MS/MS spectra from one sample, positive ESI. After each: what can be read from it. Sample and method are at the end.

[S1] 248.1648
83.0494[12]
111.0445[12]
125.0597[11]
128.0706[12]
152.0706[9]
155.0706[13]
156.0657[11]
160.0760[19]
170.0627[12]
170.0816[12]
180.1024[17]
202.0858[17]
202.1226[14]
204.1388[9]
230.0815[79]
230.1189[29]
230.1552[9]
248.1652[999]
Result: Best ion formula, uncertain: C15H22NO2+. Observed at 0.7 min.

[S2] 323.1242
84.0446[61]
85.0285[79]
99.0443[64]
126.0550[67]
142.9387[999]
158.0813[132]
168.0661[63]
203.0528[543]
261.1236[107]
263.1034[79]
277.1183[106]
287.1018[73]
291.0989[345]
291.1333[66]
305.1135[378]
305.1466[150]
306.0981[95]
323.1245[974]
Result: Best ion formula, uncertain: C15H19N2O6+. Observed at 0.8 min.

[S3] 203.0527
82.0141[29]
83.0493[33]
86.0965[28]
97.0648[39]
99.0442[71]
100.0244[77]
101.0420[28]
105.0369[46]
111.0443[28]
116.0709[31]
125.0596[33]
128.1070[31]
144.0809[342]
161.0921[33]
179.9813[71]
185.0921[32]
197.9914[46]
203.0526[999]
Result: Best ion formula, uncertain: C6H12NaO6+. This scan alone may not settle the call. Observed at 0.8 min.

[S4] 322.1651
83.0605[28]
112.0871[32]
120.0810[31] C8H10N+
123.1042[44]
125.0597[28] C7H9O2+ loss of C10H15NO3
135.0444[49] C8H7O2+ loss of C9H17NO3
166.1226[28] C10H16NO+ loss of C7H8O4
175.1195[105]
192.1749[47] C13H22N+ loss of C4H2O5
195.0653[69] C10H11O4+ loss of C7H13NO
196.0066[35]
262.1526[25]
263.1405[29]
278.0589[43]
304.1282[38]
305.1123[39]
305.1621[72] C17H23NO4+•
322.1658[999] C17H24NO5+ precursor
Result: C17H24NO5+; most likely C17H23NO5 as [M+H]+. No structure assigned. This scan alone may not settle the call. Observed at 1.3 min.

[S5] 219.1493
87.0441[72]
132.0445[34] C8H6NO+ loss of C5H13N
132.0810[65] C9H10N+ loss of C4H9NO
146.0601[41] C9H8NO+ loss of C4H11N
160.0758[841] C10H10NO+ loss of C3H9N
171.0585[80]
176.0815[34]
201.1038[34]
219.1491[999] C13H19N2O+ precursor
Result: Best ion formula, uncertain: C13H19N2O+. The call may need more than this one scan. Observed at 2.0 min.
Possible structures for C13H19N2O [M]+ (probability): Cinobufotenine, C[N+](C)(C)CCc1c[nH]c2ccc(O)cc12 13% | other 87%

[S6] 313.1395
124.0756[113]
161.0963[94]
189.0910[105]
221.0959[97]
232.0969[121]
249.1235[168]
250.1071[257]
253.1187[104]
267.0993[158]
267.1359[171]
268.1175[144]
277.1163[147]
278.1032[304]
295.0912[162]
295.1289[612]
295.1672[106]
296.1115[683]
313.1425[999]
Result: Losses from the precursor: H2O to 295.1289, H2O + NH3 to 278.1032, CH3NO to 268.1175, CH2O2 + H2O to 249.1235. By mass alone: 124.0756 C7H10NO+. Observed at 2.2 min.

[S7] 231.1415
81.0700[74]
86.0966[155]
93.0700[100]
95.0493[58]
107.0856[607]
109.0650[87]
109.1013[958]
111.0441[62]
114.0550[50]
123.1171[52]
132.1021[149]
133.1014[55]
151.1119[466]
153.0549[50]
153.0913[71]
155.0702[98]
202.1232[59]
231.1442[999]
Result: By mass alone: 132.1021 C6H14NO2+, 123.1171 C9H15+, 109.1013 C8H13+, 81.0700 C6H9+. Observed at 2.4 min.

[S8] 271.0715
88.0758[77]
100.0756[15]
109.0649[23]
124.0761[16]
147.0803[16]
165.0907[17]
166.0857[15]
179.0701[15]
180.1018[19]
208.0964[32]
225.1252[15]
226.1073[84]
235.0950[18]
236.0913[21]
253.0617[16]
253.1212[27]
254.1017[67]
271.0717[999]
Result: Losses from the precursor: H2O to 253.0617, HCl to 235.0950. By mass alone: 147.0803 C10H11O+, 109.0649 C7H9O+, 88.0758 C4H10NO+. Observed at 2.5 min.

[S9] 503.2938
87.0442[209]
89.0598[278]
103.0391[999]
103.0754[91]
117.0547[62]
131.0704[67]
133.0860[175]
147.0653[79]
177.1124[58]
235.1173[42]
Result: By mass alone: 147.0653 C6H11O4+, 133.0860 C6H13O3+, 131.0704 C6H11O3+, 117.0547 C5H9O3+, 103.0754 C5H11O2+, 103.0391 C4H7O3+, 89.0598 C4H9O2+, 87.0442 C4H7O2+. Often a marker: 133.0860 (polyethylene glycol unit), 89.0598 (polyethylene glycol unit); isomers are possible. Observed at 5.5 min.

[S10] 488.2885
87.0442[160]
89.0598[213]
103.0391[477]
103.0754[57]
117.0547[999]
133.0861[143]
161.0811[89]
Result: By mass alone: 161.0811 C7H13O4+, 133.0861 C6H13O3+, 117.0547 C5H9O3+, 103.0754 C5H11O2+, 103.0391 C4H7O3+, 89.0598 C4H9O2+, 87.0442 C4H7O2+. Often a marker: 89.0598 (polyethylene glycol unit); isomers are possible. Observed at 5.9 min.

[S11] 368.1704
245.1538[201] C16H21O2+ loss of C2H5NO5
259.1337[202] C16H19O3+ loss of C2H7NO4
259.1696[183] C17H23O2+ loss of CH3NO5
269.1541[231]
273.1128[208] C16H17O4+ loss of C2H9NO3
273.1490[207] C17H21O3+ loss of CH5NO4
287.1286[326] C17H19O4+ loss of CH7NO3
287.1647[437]
291.1597[220] C17H23O4+ loss of CH3NO3
305.1389[450] C17H21O5+ loss of CH5NO2
305.1756[435]
315.1231[210] C18H19O5+ loss of 2 H2O + NH3
315.1599[484]
319.1550[192]
333.1336[616] C18H21O6+ loss of H2O + NH3
333.1708[999]
351.1441[852] C18H23O7+ loss of NH3
351.1818[747]
Result: C18H26NO7+; most likely C18H22O7 as [M+NH4]+. No structure assigned. Observed at 6.3 min.

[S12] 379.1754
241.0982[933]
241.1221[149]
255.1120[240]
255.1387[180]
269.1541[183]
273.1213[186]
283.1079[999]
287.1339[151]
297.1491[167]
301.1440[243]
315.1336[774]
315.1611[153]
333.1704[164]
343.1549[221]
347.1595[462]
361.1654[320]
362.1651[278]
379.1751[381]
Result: Ion formula C20H27O7+; adduct and structure open. This scan alone may not settle the call. Observed at 6.3 min.

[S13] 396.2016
109.0648[211] C7H9O+
229.1432[334] C12H21O4+ loss of C8H9NO3
255.1386[254] C17H19O2+ loss of C3H11NO5
273.1483[236] C17H21O3+ loss of C3H9NO4
283.1324[252] C18H19O3+ loss of C2H11NO4
287.1638[206] C18H23O3+ loss of C2H7NO4
301.1431[402] C18H21O4+ loss of C2H9NO3
315.1586[387] C19H23O4+ loss of CH7NO3
319.1537[293] C18H23O5+ loss of C2H7NO2
329.1379[275] C19H21O5+ loss of CH9NO2
333.1692[453] C19H25O5+ loss of CH5NO2
343.1528[290]
343.1908[298]
347.1484[383] C19H23O6+ loss of CH7NO
361.1637[999]
361.2020[355]
379.1743[718]
379.2133[227]
Result: C20H30NO7+; most likely C20H26O7 as [M+NH4]+. No structure assigned. Observed at 7.5 min.

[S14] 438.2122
107.0855[349] C8H11+
145.1017[341] C11H13+
297.1487[405] C19H21O3+ loss of C3H11NO5
315.1591[422] C19H23O4+ loss of C3H9NO4
343.1536[591] C20H23O5+ loss of C2H9NO3
343.1912[410] C21H27O4+ loss of CH5NO4
357.1692[477] C21H25O5+ loss of CH7NO3
357.2067[557]
361.1645[500] C20H25O6+ loss of C2H7NO2
371.1468[410]
375.1801[661] C21H27O6+ loss of CH5NO2
385.1577[414]
385.2057[588]
389.1560[516]
403.1740[999]
403.2132[778]
421.1793[848]
421.2269[413]
Result: C22H32NO8+; most likely C22H28O8 as [M+NH4]+. No structure assigned. Observed at 7.6 min.

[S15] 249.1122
99.0442[819] C5H7O2+ loss of C9H10O2
105.0701[375] C8H9+ loss of C6H8O4
109.0649[772] C7H9O+ loss of C7H8O3
119.0856[435] C9H11+ loss of C5H6O4
133.1013[415] C10H13+ loss of C4H4O4
137.0598[411] C8H9O2+ loss of C6H8O2
145.1013[408] C11H13+ loss of C3H4O4
151.0755[537] C9H11O2+ loss of C5H6O2
157.1013[472] C12H13+ loss of C2H4O4
161.0965[399] C11H13O+ loss of C3H4O3
175.1119[576] C12H15O+ loss of C2H2O3
189.0912[687] C12H13O2+ loss of C2H4O2
189.1276[719]
203.1069[665] C13H15O2+ loss of CH2O2
203.1431[476]
231.1023[674] C14H15O3+ loss of H2O
231.1380[999]
249.1122[531] C14H17O4+ precursor
Result: Ion formula C14H17O4+; adduct and structure open. Observed at 7.9 min.

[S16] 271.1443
93.0689[20]
133.1011[19] C10H13+ loss of C6H6N2O2
135.0806[28] C9H11O+ loss of C7H8N2O
149.0964[22] C10H13O+ loss of C6H6N2O
161.0961[18] C11H13O+ loss of C5H6N2O
193.1223[19] C12H17O2+ loss of C4H2N2
201.1033[20] C12H13N2O+ loss of C4H6O
211.1323[26]
227.0817[135] C13H11N2O2+ loss of C3H8
255.1129[28] C15H15N2O2+ loss of CH4
256.1208[458] C15H16N2O2+•
271.1444[999] C16H19N2O2+ precursor
Result: C16H19N2O2+; most likely C16H18N2O2 as [M+H]+. No structure assigned. Observed at 7.9 min.

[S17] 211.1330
81.0701[84] C6H9+ loss of C6H10O3
91.0543[81] C7H7+ loss of C5H12O3
93.0700[99] C7H9+ loss of C5H10O3
95.0857[94] C7H11+ loss of C5H8O3
97.0649[115] C6H9O+ loss of C6H10O2
105.0700[111] C8H9+ loss of C4H10O3
107.0856[115] C8H11+ loss of C4H8O3
109.1013[165] C8H13+ loss of C4H6O3
119.0857[124] C9H11+ loss of C3H8O3
123.1169[154] C9H15+ loss of C3H4O3
133.1013[300] C10H13+ loss of C2H6O3
137.0962[94] C9H13O+ loss of C3H6O2
151.1120[272] C10H15O+ loss of C2H4O2
151.1483[218]
161.0963[115] C11H13O+ loss of CH6O2
179.1068[169] C11H15O2+ loss of CH4O
193.1588[999]
211.1317[258] C12H19O3+ precursor
Result: Ion formula C12H19O3+; adduct and structure open. Observed at 7.9 min.

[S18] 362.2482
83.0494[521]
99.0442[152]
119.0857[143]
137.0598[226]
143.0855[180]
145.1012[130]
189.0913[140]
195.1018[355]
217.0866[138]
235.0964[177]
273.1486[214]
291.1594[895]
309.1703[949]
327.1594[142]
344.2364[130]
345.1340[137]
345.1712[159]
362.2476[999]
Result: By mass alone: 145.1012 C11H13+, 143.0855 C11H11+, 137.0598 C8H9O2+, 119.0857 C9H11+, 99.0442 C5H7O2+, 83.0494 C5H7O+. Observed at 8.3 min.

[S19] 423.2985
81.0703[156] C6H9+
93.0700[151] C7H9+
95.0854[208] C7H11+
105.0702[134] C8H9+
107.0857[249] C8H11+
109.0650[142] C7H9O+
109.1011[147] C8H13+
119.0856[197] C9H11+
121.1009[162] C9H13+
133.1010[149] C10H13+
135.0803[125] C9H11O+
145.1013[138] C11H13+
149.0960[149] C10H13O+
157.1007[133] C12H13+
159.0803[124] C11H11O+
159.1169[144] C12H15+
161.0963[150] C11H13O+
264.2688[999] C18H34N+ loss of C2H10NO5P
Result: Tentatively Sphingosyl PE (d18:1), CCCCCCCCCCCCCC=CC(O)C(N)COP(=O)(O)OCCN or a related isomer (C20H43N2O5P, [M+H]+). Observed at 8.5 min.
Possible structures for C20H43N2O5P [M+H]+ (probability): Sphingosyl PE (d18:1), CCCCCCCCCCCCCC=CC(O)C(N)COP(=O)(O)OCCN 63% | other 37%

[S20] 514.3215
83.0858[128] C6H11+
89.0598[142] C4H9O2+
95.0493[63] C6H7O+
97.0650[78] C6H9O+
99.0442[86] C5H7O2+
109.0650[68] C7H9O+
109.1013[63] C8H13+
111.0806[143] C7H11O+
117.0547[999] C5H9O3+
119.0853[69] C9H11+
121.1012[81] C9H13+
133.0860[151] C6H13O3+
135.0806[62] C9H11O+
139.1117[150] C9H15O+
143.1069[197] C8H15O2+
155.1068[905] C9H15O2+
161.0809[112] C7H13O4+
171.1384[116] C10H19O2+
Result: C23H48NO11+; most likely C23H44O11 as [M+NH4]+. No structure assigned. Observed at 8.6 min.

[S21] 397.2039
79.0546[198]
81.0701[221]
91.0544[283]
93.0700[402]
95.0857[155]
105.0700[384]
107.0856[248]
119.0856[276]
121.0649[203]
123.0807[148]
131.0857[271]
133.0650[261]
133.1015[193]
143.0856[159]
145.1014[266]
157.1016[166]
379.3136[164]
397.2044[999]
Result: Candidate ion formulas, none certain: C21H33O5S+ (score 0.75, explains 92%); C24H30ClN2O+ (score 0.12, explains 92%). Assuming C21H33O5S+: main product ions: 157.1016 C12H13+, 145.1014 C11H13+, 143.0856 C11H11+, 133.1015 C10H13+, 133.0650 C9H9O+, 131.0857 C10H11+, 123.0807 C8H11O+, 121.0649 C8H9O+, 119.0856 C9H11+, 107.0856 C8H11+, 105.0700 C8H9+, 95.0857 C7H11+, 93.0700 C7H9+, 91.0544 C7H7+, 81.0701 C6H9+, 79.0546 C6H7+. Observed at 8.9 min.

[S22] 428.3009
81.0701[417] C6H9+
91.0543[386] C7H7+
93.0700[445] C7H9+
99.0441[378] C5H7O2+
105.0700[410] C8H9+
107.0856[357] C8H11+
117.0699[725] C9H9+
119.0856[416] C9H11+
121.1012[325] C9H13+
131.0857[932] C10H11+
133.1012[350] C10H13+
135.0805[442] C9H11O+
145.1013[346] C11H13+
149.0963[344] C10H13O+
159.0807[507] C11H11O+
191.1067[645] C12H15O2+
223.1316[502]
249.1510[999]
Result: C23H42NO6+; most likely C23H38O6 as [M+NH4]+. No structure assigned. Observed at 9.7 min.

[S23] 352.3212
81.0701[812] C6H9+
93.0700[323] C7H9+
95.0856[829] C7H11+
107.0856[332] C8H11+
109.1013[562] C8H13+
119.0855[279] C9H11+
121.1013[324] C9H13+
123.1169[321] C9H15+
133.1012[320] C10H13+
231.1745[434]
257.1537[744]
271.1694[326]
275.1644[667]
285.1488[874]
303.1598[815]
317.1744[303]
335.1850[312]
335.2946[999] C22H39O2+ loss of NH3
Result: C22H42NO2+; most likely C22H38O2 as [M+NH4]+. No structure assigned. Observed at 9.7 min.

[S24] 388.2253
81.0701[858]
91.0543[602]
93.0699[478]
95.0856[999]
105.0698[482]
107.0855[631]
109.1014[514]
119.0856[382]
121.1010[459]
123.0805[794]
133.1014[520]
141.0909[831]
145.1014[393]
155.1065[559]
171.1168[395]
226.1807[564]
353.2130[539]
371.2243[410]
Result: By mass alone: 171.1168 C13H15+, 155.1065 C9H15O2+, 145.1014 C11H13+, 141.0909 C8H13O2+, 133.1014 C10H13+, 123.0805 C8H11O+, 121.1010 C9H13+, 119.0856 C9H11+, 109.1014 C8H13+, 107.0855 C8H11+, 105.0698 C8H9+, 95.0856 C7H11+, 93.0699 C7H9+, 91.0543 C7H7+, 81.0701 C6H9+. Often a marker: 91.0543 (benzyl or tropylium); isomers are possible. Candidate ion formulas, none certain: C19H35NO5P+ (score 0.41, explains 91%). Observed at 9.9 min.

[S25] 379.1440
81.0702[256] C6H9+
93.0701[303] C7H9+
95.0857[391] C7H11+
107.0856[659] C8H11+
109.1012[494] C8H13+
119.0858[284] C9H11+
121.1013[692] C9H13+
133.1012[334] C10H13+
135.0807[289] C9H11O+
145.1015[309] C11H13+
149.0962[304] C10H13O+
159.1170[356] C12H15+
179.1071[246] C11H15O2+
205.1224[325] C13H17O2+ loss of C5H12Cl2O2
243.1747[320] C17H23O+ loss of CH6Cl2O3
271.1703[272]
297.1620[999] C17H26ClO2+ loss of CH3ClO2
325.1555[390]
Result: Best ion formula, uncertain: C18H29Cl2O4+. Observed at 10.0 min.

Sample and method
Source given for the study: Ocean Environmental Samples
Instrument: Q Exactive
This injection: method: Q Exactive
Project: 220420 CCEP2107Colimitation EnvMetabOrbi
Tags: Ocean
